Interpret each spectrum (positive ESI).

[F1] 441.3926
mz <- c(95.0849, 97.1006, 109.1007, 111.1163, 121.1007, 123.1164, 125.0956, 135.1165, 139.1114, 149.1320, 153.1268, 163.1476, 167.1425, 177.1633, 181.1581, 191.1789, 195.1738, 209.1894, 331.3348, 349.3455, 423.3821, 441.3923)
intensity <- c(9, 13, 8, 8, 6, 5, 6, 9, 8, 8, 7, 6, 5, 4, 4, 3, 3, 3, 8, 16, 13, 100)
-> Tentatively the lipid MG 24:1 (C27H52O4, [M+H]+). Confidence 0.67. It comes off at 646 s.

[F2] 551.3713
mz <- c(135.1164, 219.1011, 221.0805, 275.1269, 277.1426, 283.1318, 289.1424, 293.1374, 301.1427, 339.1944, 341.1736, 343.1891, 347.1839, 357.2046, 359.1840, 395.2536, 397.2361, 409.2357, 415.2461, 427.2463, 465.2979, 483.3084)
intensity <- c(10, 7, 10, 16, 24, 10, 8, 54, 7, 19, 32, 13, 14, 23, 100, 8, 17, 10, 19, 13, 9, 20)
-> Ion formula probably C35H51O5+. Likely class: Prenol lipids. Confidence 0.76. It comes off at 649 s.

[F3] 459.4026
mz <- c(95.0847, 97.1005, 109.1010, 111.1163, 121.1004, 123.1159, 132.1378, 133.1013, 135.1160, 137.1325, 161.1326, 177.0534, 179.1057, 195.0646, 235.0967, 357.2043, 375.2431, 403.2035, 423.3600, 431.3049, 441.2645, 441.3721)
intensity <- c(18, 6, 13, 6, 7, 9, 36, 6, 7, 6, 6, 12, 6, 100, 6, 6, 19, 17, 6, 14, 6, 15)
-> Ion formula probably C27H55O5+. A better scan would help confirm this. It comes off at 645 s.

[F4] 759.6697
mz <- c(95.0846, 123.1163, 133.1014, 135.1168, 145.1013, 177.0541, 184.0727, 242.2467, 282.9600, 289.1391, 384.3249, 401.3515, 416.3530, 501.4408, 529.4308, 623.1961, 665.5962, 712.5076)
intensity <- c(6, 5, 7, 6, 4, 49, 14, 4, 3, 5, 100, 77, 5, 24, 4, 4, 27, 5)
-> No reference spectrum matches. Formula candidates: C44H92N2O5P+ 0.12. Small ions: 135.1168 C10H15+, 133.1014 C10H13+, 95.0846 C7H11+. It comes off at 643 s.

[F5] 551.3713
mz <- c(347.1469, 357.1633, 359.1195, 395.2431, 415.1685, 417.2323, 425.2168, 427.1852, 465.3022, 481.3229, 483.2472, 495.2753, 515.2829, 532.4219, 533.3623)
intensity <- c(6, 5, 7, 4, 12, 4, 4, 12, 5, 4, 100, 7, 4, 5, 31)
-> Ion formula probably C35H51O5+. A better scan would help confirm this. Much of the strong signal is not assigned to this ion. It comes off at 649 s.

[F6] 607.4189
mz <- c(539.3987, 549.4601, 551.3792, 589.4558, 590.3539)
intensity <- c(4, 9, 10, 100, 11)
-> Ion formula probably C35H59O8+. A better scan would help confirm this. Much of the strong signal is not assigned to this ion. It comes off at 647 s.

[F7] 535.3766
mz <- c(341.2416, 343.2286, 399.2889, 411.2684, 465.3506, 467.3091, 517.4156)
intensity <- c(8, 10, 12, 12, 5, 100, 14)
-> Ion formula probably C35H51O4+. A better scan would help confirm this. Much of the strong signal is not assigned to this ion. It comes off at 643 s.

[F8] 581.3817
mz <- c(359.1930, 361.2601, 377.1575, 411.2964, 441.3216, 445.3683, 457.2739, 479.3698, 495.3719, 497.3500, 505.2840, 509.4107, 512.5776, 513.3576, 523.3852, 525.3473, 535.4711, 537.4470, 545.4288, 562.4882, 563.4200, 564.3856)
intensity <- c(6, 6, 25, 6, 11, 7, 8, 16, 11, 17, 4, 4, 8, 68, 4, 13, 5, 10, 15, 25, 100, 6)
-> Ion formula probably C36H53O6+. A better scan would help confirm this. Much of the strong signal is not assigned to this ion. It comes off at 643 s.

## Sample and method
Source given for the study: soil microbial community
MS platform: LTQ Orbitrap Velos Pro
This injection: method: LC-MS/MS positive mode, reversed-phase lipidomics; time: 20 min after wet-up; treatment: rewetting with water to 19% gravimetric water; material: arid grassland soil
Data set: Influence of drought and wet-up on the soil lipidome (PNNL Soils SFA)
